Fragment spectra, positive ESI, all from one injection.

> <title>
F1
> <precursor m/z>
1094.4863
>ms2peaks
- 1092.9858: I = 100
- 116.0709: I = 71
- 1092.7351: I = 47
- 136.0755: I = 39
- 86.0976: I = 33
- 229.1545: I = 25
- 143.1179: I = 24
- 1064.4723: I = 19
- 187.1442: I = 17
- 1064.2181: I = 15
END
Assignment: Mass differences fit CH2O to 1064.4723. Small ions: 143.1179 C7H15N2O+, 116.0709 C5H10NO2+. Elutes at 5.3 min.

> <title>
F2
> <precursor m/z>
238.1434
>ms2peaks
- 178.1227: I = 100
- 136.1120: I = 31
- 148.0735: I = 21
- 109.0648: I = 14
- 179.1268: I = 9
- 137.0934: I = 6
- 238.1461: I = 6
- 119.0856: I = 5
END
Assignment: Likely formula C13H19NO3 ([M+H]+, ion C13H20NO3+). Elutes at 5.5 min.
Peak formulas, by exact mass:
109.0648 = C7H9O+
119.0856 = C9H11+
136.1120 = C9H14N+
178.1227 = C11H16NO+ loss of C2H4O2
238.1461 = precursor

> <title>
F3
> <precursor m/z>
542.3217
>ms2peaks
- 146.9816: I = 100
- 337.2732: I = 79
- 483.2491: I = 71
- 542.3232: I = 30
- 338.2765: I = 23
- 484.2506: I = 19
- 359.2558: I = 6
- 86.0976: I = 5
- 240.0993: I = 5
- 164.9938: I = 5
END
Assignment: Likely formula C26H50NO7P ([M+Na]+, ion C26H50NNaO7P+). Class: Glycerophospholipids. Elutes at 6.7 min.
Peak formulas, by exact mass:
146.9816 = C2H5NaO4P+
337.2732 = C21H37O3+
483.2491 = C23H41NaO7P+ loss of C3H9N
542.3232 = precursor

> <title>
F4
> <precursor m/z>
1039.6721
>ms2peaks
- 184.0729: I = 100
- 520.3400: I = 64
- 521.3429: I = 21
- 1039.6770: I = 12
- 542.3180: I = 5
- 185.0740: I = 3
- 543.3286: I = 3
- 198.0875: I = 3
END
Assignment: Tentative composition C52H101N2O14P2+. Class: Glycerophospholipids. Elutes at 6.7 min.
Peak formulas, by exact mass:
184.0729 = C5H15NO4P+
1039.6770 = precursor

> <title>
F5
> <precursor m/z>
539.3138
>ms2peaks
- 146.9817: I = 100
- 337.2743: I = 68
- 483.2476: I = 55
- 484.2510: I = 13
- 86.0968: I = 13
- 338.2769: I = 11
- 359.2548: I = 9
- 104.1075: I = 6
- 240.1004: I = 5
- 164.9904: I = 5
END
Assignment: Small ions: 104.1075 C5H14NO+, 86.0968 C5H12N+. Elutes at 6.7 min.

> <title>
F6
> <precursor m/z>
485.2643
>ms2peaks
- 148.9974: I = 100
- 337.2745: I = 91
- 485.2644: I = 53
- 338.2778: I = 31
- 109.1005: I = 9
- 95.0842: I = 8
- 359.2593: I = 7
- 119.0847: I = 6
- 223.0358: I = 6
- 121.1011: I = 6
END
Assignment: Tentatively CCCCCC=CCC=CCCCCCCCC(=O)OCC(O)COP(=O)(O)OCC or a related isomer (C23H43O7P, [M+Na]+). Class: Glycerophospholipids. Elutes at 7.4 min.
Peak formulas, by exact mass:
109.1005 = C8H13+
119.0847 = C9H11+
121.1011 = C9H13+
148.9974 = C2H7NaO4P+
337.2745 = C21H37O3+
485.2644 = precursor
Ranked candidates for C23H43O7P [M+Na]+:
CCCCCC=CCC=CCCCCCCCC(=O)OCC(O)COP(=O)(O)OCC (0.35)
CCCCCC=CCC=CCCCCCCCC(=O)OCC(O)COP(=O)(OC)OC (in silico) (0.07)
not listed (0.58)

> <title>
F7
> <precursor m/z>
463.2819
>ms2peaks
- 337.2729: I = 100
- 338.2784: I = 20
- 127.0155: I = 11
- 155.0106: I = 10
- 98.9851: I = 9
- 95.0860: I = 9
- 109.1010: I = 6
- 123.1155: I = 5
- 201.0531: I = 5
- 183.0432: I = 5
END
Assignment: Tentatively CCCCCC=CCC=CCCCCCCCC(=O)OCC(O)COP(=O)(O)OCC or a related isomer (C23H43O7P, [M+H]+). Class: Glycerophospholipids. Elutes at 7.4 min.
Peak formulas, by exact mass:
95.0860 = C7H11+
109.1010 = C8H13+
127.0155 = C2H8O4P+
155.0106 = C3H8O5P+
183.0432 = C12H7O2+
201.0531 = C5H14O6P+
337.2729 = C21H37O3+
Ranked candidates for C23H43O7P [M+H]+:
CCCCCC=CCC=CCCCCCCCC(=O)OCC(O)COP(=O)(O)OCC (0.41)
CCCCCC=CCC=CCCCCCCCC(=O)OC(CO)COP(=O)(O)OCC (in silico) (0.05)
not listed (0.54)

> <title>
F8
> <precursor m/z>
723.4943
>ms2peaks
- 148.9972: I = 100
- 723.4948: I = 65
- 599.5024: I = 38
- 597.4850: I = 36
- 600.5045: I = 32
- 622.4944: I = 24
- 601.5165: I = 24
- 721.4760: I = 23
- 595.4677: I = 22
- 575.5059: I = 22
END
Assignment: Tentatively CCCCCC=CCC=CCCCCCCCC(=O)OCC(COP(=O)(O)OCC)OC(=O)CCCCCCCCCCCCCCC or a related isomer (C39H73O8P, [M+Na]+). Class: Glycerophospholipids. Elutes at 9.9 min.
Peak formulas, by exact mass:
148.9972 = C2H7NaO4P+
575.5059 = C37H67O4+
599.5024 = C37H68NaO4+
601.5165 = C37H70NaO4+
723.4948 = precursor
Ranked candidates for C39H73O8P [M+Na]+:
1-palmitoyl-2-linoleoyl-glycero-3-phosphoethanol, CCCCCC=CCC=CCCCCCCCC(=O)OC(COC(=O)CCCCCCCCCCCCCCC)COP(=O)(O)OCC (0.30)
CCCCCC=CCC=CCCCCCCCC(=O)OCC(COP(=O)(O)OCC)OC(=O)CCCCCCCCCCCCCCC (0.20)
CCCCCC=CCC=CCCCCCCCC(=O)OC(COC(=O)C(C)CCCCCCCCCCCCC)COP(=O)(O)OCC (0.04)
not listed (0.46)

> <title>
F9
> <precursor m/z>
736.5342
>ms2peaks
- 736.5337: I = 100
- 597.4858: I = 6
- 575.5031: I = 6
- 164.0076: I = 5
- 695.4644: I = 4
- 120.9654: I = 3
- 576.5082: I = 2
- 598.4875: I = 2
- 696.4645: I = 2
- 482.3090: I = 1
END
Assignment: Tentative composition C40H75NNaO9+. A better scan would help confirm this. Elutes at 9.9 min.
Peak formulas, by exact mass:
164.0076 = C6H5NaO4+•
736.5337 = precursor

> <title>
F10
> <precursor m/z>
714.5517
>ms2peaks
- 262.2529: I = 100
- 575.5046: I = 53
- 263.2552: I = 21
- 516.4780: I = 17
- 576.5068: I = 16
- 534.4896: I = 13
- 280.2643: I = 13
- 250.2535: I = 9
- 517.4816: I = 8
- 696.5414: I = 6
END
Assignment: A weak lead: HexCer 34:2;O3, C40H75NO9, [M+H]+. Elutes at 10.0 min.
Peak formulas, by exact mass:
250.2535 = C17H32N+
262.2529 = C18H32N+
280.2643 = C18H34NO+
516.4780 = C34H62NO2+
534.4896 = C34H64NO3+
575.5046 = C37H67O4+
696.5414 = C40H74NO8+ loss of H2O

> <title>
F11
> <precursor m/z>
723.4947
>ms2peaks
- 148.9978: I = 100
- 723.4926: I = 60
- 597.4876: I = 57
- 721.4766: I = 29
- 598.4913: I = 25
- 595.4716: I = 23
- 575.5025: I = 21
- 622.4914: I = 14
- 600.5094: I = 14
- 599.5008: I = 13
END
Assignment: Tentatively CCCCCC=CCC=CCCCCCCCC(=O)OCC(COP(=O)(O)OCC)OC(=O)CCCCCCCCCCCCCCC or a related isomer (C39H73O8P, [M+Na]+). Class: Glycerophospholipids. Elutes at 10.3 min.
Peak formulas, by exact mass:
148.9978 = C2H7NaO4P+
599.5008 = C37H68NaO4+
723.4926 = precursor
Ranked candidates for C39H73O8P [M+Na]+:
1-palmitoyl-2-linoleoyl-glycero-3-phosphoethanol, CCCCCC=CCC=CCCCCCCCC(=O)OC(COC(=O)CCCCCCCCCCCCCCC)COP(=O)(O)OCC (0.30)
CCCCCC=CCC=CCCCCCCCC(=O)OCC(COP(=O)(O)OCC)OC(=O)CCCCCCCCCCCCCCC (0.20)
CCCCCC=CCC=CCCCCCCCC(=O)OC(COC(=O)C(C)CCCCCCCCCCCCC)COP(=O)(O)OCC (0.04)
not listed (0.46)

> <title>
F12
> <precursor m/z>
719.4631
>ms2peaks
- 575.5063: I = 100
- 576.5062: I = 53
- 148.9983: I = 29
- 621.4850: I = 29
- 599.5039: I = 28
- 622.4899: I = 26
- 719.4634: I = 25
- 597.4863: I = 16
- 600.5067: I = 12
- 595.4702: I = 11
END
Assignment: Tentative composition C39H69NaO8P+. Elutes at 10.4 min.

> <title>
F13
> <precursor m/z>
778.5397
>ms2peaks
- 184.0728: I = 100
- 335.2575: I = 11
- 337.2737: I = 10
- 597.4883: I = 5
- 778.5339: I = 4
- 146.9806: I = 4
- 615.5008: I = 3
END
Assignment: Probably PC 36:6, C44H76NO8P, as [M+H]+. A better scan would help confirm this. Elutes at 10.4 min.
Peak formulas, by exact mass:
184.0728 = C5H15NO4P+
335.2575 = C21H35O3+
337.2737 = C21H37O3+
597.4883 = C39H65O4+
778.5339 = precursor

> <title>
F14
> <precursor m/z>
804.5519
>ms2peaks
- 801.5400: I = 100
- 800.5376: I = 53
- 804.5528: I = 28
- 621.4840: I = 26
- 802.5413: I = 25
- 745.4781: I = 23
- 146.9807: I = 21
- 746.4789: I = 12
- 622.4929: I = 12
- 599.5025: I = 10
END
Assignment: Ion formula C44H80NNaO8P+; adduct and structure open. Some main peaks are unassigned, so the spectrum may be mixed. Elutes at 10.5 min.

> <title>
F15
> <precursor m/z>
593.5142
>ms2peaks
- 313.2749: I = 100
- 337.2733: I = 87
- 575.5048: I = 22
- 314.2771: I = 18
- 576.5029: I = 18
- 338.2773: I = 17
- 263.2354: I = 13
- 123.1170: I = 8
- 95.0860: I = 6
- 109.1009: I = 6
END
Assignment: Tentative composition C37H69O5+. Elutes at 10.6 min.
Peak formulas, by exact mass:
95.0860 = C7H11+
109.1009 = C8H13+
123.1170 = C9H15+
263.2354 = C18H31O+
313.2749 = C19H37O3+
337.2733 = C21H37O3+
575.5048 = C37H67O4+ loss of H2O

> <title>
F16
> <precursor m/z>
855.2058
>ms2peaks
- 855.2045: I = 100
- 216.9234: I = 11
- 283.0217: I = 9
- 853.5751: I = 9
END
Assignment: Reads as siloxane background ion. A better scan would help confirm this. Elutes at 10.9 min.

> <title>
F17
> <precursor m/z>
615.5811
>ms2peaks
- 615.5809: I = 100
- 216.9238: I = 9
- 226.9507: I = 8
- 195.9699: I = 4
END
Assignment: Reads as inorganic or metal-containing ion. A better scan would help confirm this. Elutes at 11.8 min.

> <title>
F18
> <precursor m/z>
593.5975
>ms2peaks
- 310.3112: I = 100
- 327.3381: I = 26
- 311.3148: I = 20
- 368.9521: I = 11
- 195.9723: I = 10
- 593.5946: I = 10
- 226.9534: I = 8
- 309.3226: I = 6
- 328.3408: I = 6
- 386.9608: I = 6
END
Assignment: [M+H]+ of C38H76N2O2; probably CCCCCCCCCCCCCCCCCC(=O)NCCNC(=O)CCCCCCCCCCCCCCCCC or a near isomer. Class: Fatty Acyls. Elutes at 11.9 min.
Peak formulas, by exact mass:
310.3112 = C20H40NO+
327.3381 = C20H43N2O+
593.5946 = precursor
Ranked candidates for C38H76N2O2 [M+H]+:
CCCCCCCCCCCCCCCCCC(=O)NCCNC(=O)CCCCCCCCCCCCCCCCC (0.74)
not listed (0.26)

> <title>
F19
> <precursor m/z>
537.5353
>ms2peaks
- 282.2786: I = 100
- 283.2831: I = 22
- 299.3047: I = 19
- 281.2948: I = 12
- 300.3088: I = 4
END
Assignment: Tentatively N-[2-(hexadecanoylamino)ethyl]hexadecanamide, CCCCCCCCCCCCCCCC(=O)NCCNC(=O)CCCCCCCCCCCCCCC or a related isomer (C34H68N2O2, [M+H]+). Class: Fatty Acyls. Elutes at 12.0 min.
Peak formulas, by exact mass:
281.2948 = C18H37N2+
282.2786 = C18H36NO+
299.3047 = C18H39N2O+
Ranked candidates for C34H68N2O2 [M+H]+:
N-[2-(hexadecanoylamino)ethyl]hexadecanamide, CCCCCCCCCCCCCCCC(=O)NCCNC(=O)CCCCCCCCCCCCCCC (0.68)
not listed (0.32)

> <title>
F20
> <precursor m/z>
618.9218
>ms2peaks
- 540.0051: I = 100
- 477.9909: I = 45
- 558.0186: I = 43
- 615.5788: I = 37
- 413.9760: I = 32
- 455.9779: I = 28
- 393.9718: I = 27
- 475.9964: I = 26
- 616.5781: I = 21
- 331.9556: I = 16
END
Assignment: Reads as inorganic or metal-containing ion. A better scan would help confirm this. Elutes at 12.4 min.

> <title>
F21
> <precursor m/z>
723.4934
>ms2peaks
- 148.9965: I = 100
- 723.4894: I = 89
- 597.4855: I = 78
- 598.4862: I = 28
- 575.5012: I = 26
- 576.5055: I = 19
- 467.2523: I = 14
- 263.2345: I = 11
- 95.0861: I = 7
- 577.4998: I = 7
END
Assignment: Tentatively CCCCCC=CCC=CCCCCCCCC(=O)OCC(COP(=O)(O)OCC)OC(=O)CCCCCCCCCCCCCCC or a related isomer (C39H73O8P, [M+Na]+). Class: Glycerophospholipids. Elutes at 12.9 min.
Peak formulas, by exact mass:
95.0861 = C7H11+
148.9965 = C2H7NaO4P+
263.2345 = C16H32NaO+
467.2523 = C23H41NaO6P+
723.4894 = precursor
Ranked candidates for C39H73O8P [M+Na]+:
1-palmitoyl-2-linoleoyl-glycero-3-phosphoethanol, CCCCCC=CCC=CCCCCCCCC(=O)OC(COC(=O)CCCCCCCCCCCCCCC)COP(=O)(O)OCC (0.30)
CCCCCC=CCC=CCCCCCCCC(=O)OCC(COP(=O)(O)OCC)OC(=O)CCCCCCCCCCCCCCC (0.20)
CCCCCC=CCC=CCCCCCCCC(=O)OC(COC(=O)C(C)CCCCCCCCCCCCC)COP(=O)(O)OCC (0.04)
not listed (0.46)

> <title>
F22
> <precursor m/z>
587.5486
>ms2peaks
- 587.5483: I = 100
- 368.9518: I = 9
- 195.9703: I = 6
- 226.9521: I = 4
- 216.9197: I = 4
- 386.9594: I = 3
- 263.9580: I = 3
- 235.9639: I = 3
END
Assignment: Reads as inorganic or metal-containing ion. Elutes at 13.0 min.

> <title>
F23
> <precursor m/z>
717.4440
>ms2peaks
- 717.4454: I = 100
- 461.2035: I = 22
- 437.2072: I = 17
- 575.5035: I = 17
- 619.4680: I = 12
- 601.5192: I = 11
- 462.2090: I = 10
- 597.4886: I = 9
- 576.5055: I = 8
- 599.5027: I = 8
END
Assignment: Mass differences fit H3PO4 to 619.4680. Elutes at 13.1 min.

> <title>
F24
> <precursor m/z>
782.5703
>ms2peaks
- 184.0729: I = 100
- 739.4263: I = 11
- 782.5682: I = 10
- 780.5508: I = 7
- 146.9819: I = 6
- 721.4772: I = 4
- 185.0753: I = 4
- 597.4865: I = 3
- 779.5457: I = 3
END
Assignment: Tentative composition C44H81NO8P+. Class: Glycerophospholipids. Elutes at 13.1 min.
Peak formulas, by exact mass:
184.0729 = C5H15NO4P+
782.5682 = precursor

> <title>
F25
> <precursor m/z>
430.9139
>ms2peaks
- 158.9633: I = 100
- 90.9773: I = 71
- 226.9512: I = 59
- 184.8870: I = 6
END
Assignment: Probably not a sample metabolite as such: salt cluster ion, C6H6O12Na7+. Elutes at 13.2 min.

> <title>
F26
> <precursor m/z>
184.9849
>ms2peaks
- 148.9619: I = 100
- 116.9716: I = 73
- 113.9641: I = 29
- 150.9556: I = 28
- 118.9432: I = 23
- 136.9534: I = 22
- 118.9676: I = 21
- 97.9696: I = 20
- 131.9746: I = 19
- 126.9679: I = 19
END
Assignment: Reads as inorganic or metal-containing ion. Elutes at 13.3 min.

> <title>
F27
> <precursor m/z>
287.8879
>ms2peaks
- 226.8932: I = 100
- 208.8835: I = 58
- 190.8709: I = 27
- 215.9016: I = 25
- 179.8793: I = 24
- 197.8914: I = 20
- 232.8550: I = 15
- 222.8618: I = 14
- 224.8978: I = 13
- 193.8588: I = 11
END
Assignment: Reads as inorganic or metal-containing ion. Elutes at 13.3 min.

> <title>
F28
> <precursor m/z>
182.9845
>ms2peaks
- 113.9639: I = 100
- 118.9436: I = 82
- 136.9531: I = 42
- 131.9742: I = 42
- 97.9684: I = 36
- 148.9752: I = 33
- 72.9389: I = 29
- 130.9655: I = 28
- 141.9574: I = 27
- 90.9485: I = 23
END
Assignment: Reads as inorganic or metal-containing ion. Elutes at 13.5 min.

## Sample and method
Organism: Solanum lycopersicum
MS platform: maXis
Study design: Tomato samples from different sources (grocery store, farmer's market, home garden), product types (fresh, canned, sundried) and ripening days were profiled by untargeted LC-MS/MS for a food metabolomics class. The design allows comparison of storage time and product type.
Sample metadata: treatment: fresh; extract: ethanol-water (19:1); material: tomato fruit; organic: yes; time: day 5; setting: Grocery Store; strain: cherry tomato; method: C18 reverse phase, positive ESI, maXis Impact
Dataset: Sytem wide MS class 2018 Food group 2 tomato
